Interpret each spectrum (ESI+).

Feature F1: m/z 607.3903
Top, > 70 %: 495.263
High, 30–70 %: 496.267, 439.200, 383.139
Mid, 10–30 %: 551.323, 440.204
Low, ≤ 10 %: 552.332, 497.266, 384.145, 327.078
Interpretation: Best ion formula, uncertain: C38H56O4P+. This scan alone may not settle the call. Elutes at 9.5 min.

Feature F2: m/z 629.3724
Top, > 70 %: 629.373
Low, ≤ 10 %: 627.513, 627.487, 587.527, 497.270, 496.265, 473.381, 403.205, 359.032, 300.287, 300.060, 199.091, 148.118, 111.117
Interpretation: Best ion formula, uncertain: C38H55NaO4P+. Another ion of the same compound would help confirm this. Elutes at 9.6 min.

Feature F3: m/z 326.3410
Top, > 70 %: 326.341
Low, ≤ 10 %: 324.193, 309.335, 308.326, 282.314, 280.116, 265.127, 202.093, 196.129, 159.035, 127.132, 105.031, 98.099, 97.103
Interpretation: Best ion formula, uncertain: C21H44NO+. Elutes at 9.2 min.

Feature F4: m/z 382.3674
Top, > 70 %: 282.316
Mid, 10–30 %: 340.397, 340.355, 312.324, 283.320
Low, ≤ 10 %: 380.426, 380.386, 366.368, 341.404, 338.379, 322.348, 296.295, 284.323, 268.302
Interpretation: Ion C24H48NO2+, likely [M+H]+ of C24H47NO2; structure open. Elutes at 9.5 min.
Peaks:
  268.302 C18H38N+ loss of C6H10O2
  282.316 C19H40N+ loss of C5H8O2
  296.295 C19H38NO+ loss of C5H10O
  322.348 C22H44N+ loss of C2H4O2
  338.379 C23H48N+ loss of CO2

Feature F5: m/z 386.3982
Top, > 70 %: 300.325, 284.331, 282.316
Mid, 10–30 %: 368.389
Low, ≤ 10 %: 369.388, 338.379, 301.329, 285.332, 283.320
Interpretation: Ion C24H52NO2+, likely [M+H]+ of C24H51NO2; structure open. Elutes at 9.4 min.
Peaks:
  282.316 C19H40N+ loss of C5H12O2
  284.331 C19H42N+ loss of C5H10O2
  338.379 C23H48N+ loss of CH4O2
  368.389 C24H50NO+ loss of H2O

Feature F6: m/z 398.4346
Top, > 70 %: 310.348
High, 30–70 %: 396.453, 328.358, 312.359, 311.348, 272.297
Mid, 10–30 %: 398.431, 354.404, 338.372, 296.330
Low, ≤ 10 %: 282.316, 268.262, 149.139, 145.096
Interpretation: Best ion formula, uncertain: C26H56NO+. This scan alone may not settle the call. Elutes at 9.4 min.
Peaks:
  272.297 C17H38NO+ loss of C9H18
  282.316 C19H40N+ loss of C7H16O
  296.330 C20H42N+ loss of C6H14O
  310.348 C21H44N+ loss of C5H12O
  328.358 C21H46NO+ loss of C5H10

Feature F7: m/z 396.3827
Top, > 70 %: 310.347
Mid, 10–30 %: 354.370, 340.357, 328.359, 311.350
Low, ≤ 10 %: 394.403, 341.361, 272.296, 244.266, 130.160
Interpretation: Best ion formula, uncertain: C25H50NO2+. Elutes at 9.7 min.
Peaks:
  130.160 C8H20N+
  272.296 C17H38NO+ loss of C8H12O
  310.347 C21H44N+ loss of C4H6O2
  328.359 C21H46NO+ loss of C4H4O
  340.357 C22H46NO+ loss of C3H4O

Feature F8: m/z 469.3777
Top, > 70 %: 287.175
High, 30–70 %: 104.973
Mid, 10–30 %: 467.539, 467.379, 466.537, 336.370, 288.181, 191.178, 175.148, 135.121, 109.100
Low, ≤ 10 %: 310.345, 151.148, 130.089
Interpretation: Best ion formula, uncertain: C26H55NaO3P+. Elutes at 9.5 min.

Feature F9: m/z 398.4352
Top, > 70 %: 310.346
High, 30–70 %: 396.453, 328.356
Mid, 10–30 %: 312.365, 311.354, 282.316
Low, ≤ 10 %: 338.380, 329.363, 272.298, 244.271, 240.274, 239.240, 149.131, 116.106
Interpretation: Best ion formula, uncertain: C26H56NO+. This scan alone may not settle the call. Elutes at 9.5 min.
Peaks:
  116.106 C6H14NO+
  282.316 C19H40N+ loss of C7H16O
  310.346 C21H44N+ loss of C5H12O
  312.365 C21H46N+ loss of C5H10O
  338.380 C23H48N+ loss of C3H8O

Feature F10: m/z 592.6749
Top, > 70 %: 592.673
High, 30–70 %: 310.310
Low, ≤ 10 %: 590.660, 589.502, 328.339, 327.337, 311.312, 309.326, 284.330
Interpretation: Best ion formula, uncertain: C41H86N+. Elutes at 9.4 min.

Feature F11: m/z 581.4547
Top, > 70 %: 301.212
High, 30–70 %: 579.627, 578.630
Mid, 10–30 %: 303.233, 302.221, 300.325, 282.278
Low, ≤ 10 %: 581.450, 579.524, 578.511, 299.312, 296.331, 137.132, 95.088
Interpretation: Composition C36H62NaO4+; not identified further. This scan alone may not settle the call. Elutes at 9.5 min.

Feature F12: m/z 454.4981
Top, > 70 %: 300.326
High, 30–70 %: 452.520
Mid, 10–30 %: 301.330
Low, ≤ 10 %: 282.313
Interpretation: Best ion formula, uncertain: C30H64NO+. Elutes at 9.2 min.
Peaks:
  300.326 C19H42NO+ loss of C11H22

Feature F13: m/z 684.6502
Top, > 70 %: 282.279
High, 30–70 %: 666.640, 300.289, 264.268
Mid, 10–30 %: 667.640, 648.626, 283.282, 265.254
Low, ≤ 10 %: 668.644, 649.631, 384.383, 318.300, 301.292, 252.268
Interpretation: A weak lead: Cer 42:0;O4, C42H85NO5, [M+H]+. Elutes at 9.1 min.
Peaks:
  252.268 C17H34N+
  264.268 C18H34N+
  265.254 C18H33O+
  282.279 C18H36NO+
  300.289 C18H38NO2+
  318.300 C18H40NO3+
  384.383 C24H50NO2+
  666.640 C42H84NO4+ loss of H2O

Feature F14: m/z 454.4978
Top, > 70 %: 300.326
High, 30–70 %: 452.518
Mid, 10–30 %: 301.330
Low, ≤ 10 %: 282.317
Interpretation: Best ion formula, uncertain: C30H64NO+. Elutes at 9.1 min.
Peaks:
  282.317 C19H40N+ loss of C11H24O
  300.326 C19H42NO+ loss of C11H22

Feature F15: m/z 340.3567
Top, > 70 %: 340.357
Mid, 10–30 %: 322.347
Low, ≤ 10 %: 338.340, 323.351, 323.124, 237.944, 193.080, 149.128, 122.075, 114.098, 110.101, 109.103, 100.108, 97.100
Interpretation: Best ion formula, uncertain: C22H46NO+. This scan alone may not settle the call. Elutes at 9.4 min.

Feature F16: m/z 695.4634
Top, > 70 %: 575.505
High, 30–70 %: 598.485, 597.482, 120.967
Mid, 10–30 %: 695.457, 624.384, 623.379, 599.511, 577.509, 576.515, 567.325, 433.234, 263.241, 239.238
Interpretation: Best ion formula, uncertain: C37H69NaO8P+. This scan alone may not settle the call. Elutes at 9.6 min.

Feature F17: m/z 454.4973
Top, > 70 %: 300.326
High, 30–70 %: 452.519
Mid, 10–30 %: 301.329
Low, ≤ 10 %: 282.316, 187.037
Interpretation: Best ion formula, uncertain: C30H64NO+. Elutes at 9.2 min.
Peaks:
  282.316 C19H40N+ loss of C11H24O
  300.326 C19H42NO+ loss of C11H22

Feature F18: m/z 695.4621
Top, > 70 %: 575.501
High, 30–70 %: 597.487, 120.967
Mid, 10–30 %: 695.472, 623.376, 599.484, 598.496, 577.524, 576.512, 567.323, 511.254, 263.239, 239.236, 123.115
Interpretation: Probably PA 34:2, C37H69O8P, as [M+Na]+. Elutes at 9.6 min.
Peaks:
  263.239 C18H31O+
  575.501 C35H68NaO4+ loss of C2HO4P
  597.487 C37H66NaO4+ loss of H3PO4
  598.496 C37H67NaO4+•
  695.472 C37H69NaO8P+ (precursor)

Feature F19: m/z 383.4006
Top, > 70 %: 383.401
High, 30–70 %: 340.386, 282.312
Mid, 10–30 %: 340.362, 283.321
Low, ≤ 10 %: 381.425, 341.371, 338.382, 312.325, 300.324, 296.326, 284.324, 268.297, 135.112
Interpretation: Best ion formula, uncertain: C24H51N2O+. This scan alone may not settle the call. Elutes at 9.5 min.

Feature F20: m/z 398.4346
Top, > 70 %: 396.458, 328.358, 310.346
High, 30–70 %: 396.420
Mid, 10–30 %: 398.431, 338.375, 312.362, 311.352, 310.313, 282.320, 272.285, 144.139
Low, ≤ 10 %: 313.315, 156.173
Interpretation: Best ion formula, uncertain: C26H56NO+. Elutes at 9.4 min.

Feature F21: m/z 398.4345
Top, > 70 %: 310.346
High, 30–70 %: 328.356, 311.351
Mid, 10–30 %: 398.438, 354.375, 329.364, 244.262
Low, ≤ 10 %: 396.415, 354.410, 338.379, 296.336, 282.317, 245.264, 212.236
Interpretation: Composition C26H56NO+; not identified further. This scan alone may not settle the call. Elutes at 9.7 min.
Peaks:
  282.317 C19H40N+ loss of C7H16O
  310.346 C21H44N+ loss of C5H12O
  328.356 C21H46NO+ loss of C5H10
  338.379 C23H48N+ loss of C3H8O
  354.375 C23H48NO+ loss of C3H8
  354.410 C24H52N+ loss of C2H4O
  398.438 C26H56NO+ (precursor)

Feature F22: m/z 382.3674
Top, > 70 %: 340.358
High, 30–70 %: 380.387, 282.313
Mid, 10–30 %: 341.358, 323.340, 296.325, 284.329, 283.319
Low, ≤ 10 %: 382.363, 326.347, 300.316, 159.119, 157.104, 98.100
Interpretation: Composition C24H48NO2+; not identified further. This scan alone may not settle the call. Much of the strong signal is not assigned to this ion. Elutes at 9.4 min.

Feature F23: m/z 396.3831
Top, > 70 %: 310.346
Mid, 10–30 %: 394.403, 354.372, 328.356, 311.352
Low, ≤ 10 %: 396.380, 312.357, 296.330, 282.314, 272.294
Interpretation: Best ion formula, uncertain: C25H50NO2+. This scan alone may not settle the call. Elutes at 9.7 min.
Peaks:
  310.346 C21H44N+ loss of C4H6O2

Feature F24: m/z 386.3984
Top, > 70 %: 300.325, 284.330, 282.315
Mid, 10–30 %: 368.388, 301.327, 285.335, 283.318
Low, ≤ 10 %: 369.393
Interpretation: Best ion formula, uncertain: C24H52NO2+. Another ion of the same compound would help confirm this. Elutes at 9.4 min.

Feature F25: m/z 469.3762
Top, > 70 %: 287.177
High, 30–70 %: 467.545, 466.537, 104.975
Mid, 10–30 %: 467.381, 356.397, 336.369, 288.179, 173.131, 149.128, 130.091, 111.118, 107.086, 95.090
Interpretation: Best ion formula, uncertain: C26H55NaO3P+. Elutes at 9.4 min.

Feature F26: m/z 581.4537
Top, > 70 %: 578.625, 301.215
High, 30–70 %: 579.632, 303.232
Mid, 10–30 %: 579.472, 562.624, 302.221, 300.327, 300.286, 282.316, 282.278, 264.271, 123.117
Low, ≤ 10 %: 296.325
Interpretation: Composition C36H62NaO4+; not identified further. This scan alone may not settle the call. Much of the strong signal is not assigned to this ion. Elutes at 9.6 min.

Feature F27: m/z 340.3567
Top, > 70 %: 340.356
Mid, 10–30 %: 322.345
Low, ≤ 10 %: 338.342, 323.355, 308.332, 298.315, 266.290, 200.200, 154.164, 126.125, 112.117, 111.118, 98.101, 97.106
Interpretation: Ion C22H46NO+, likely [M+H]+ of C22H45NO; structure open. Elutes at 9.5 min.

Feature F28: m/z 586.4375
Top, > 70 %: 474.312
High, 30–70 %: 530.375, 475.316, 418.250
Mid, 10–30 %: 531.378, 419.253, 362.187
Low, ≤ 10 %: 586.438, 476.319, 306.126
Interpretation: Ion C36H61NO3P+, likely [M+H]+ of C36H60NO3P; structure open. Elutes at 9.7 min.
Peaks:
  306.126 C16H21NO3P+
  362.187 C20H29NO3P+
  418.250 C24H37NO3P+ loss of C12H24
  474.312 C28H45NO3P+ loss of C8H16
  530.375 C32H53NO3P+ loss of C4H8
  586.438 C36H61NO3P+ (precursor)
Candidates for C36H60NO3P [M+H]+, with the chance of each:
  CCCCN(CCCC)P(=O)(Oc1ccc(C(C)(C)C)cc1C(C)(C)C)Oc1ccc(C(C)(C)C)cc1C(C)(C)C (in silico) 0.11
  CC(C)(C)c1cc(C(C)(C)C)c(OP(N)(=O)Oc2c(C(C)(C)C)cc(C(C)(C)C)cc2C(C)(C)C)c(C(C)(C)C)c1 (in silico) 0.03
  none of these 0.86

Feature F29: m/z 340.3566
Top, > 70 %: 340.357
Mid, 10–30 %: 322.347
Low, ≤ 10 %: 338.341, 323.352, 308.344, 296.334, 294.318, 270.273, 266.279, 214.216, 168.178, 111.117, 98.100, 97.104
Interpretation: Ion C22H46NO+, likely [M+H]+ of C22H45NO; structure open. Elutes at 9.4 min.
Peaks:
  111.117 C8H15+
  214.216 C13H28NO+ loss of C9H18
  294.318 C20H40N+ loss of C2H6O
  296.334 C20H42N+ loss of C2H4O
  322.347 C22H44N+ loss of H2O
  340.357 C22H46NO+ (precursor)
Candidates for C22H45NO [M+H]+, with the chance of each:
  2-[[(Z)-icos-11-enyl]amino]ethanol, CCCCCCCCC=CCCCCCCCCCCNCCO 0.27
  3-(nonadec-1-enylamino)propan-1-ol, CCCCCCCCCCCCCCCCCC=CNCCCO 0.06
  CCCCCCCCCCCCCCCCC1CCC(O)C(C)N1 (in silico) 0.03
  none of these 0.64

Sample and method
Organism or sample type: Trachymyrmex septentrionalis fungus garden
Acquired on: maXis
This injection: extract: dichloromethane:methanol 2:1; method: C18 reversed phase, ESI positive, maXis Q-TOF; material: fungus garden
Data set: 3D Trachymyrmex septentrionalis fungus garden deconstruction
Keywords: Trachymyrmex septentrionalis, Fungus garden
